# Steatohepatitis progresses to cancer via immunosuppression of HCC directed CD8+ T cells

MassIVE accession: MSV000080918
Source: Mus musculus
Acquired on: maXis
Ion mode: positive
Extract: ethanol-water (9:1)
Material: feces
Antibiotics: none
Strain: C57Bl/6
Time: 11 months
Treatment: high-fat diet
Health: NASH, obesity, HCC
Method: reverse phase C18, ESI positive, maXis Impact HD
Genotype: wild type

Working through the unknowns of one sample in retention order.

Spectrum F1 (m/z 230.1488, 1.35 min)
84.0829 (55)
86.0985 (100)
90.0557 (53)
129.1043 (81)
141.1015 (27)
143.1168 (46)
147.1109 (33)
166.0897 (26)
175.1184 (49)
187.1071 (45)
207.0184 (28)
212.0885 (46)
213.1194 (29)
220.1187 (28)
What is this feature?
Small ions: 90.0557 C3H8NO2+. Formula: undetermined. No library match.

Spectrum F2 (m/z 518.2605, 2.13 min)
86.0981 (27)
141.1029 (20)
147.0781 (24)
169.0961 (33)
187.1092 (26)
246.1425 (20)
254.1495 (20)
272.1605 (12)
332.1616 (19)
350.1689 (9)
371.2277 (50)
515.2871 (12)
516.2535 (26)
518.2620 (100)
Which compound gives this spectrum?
Small ions: 141.1029 C7H13N2O+. Formula: undetermined. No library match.

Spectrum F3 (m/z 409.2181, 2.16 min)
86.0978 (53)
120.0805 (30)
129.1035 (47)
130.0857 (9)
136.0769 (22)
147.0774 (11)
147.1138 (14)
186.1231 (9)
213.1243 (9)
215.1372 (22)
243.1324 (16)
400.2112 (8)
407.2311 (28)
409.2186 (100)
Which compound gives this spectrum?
Small ions: 120.0805 C8H10N+. Commonly read as 120.0805 (phenylalanine immonium), though other structures fit. Formula: undetermined. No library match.
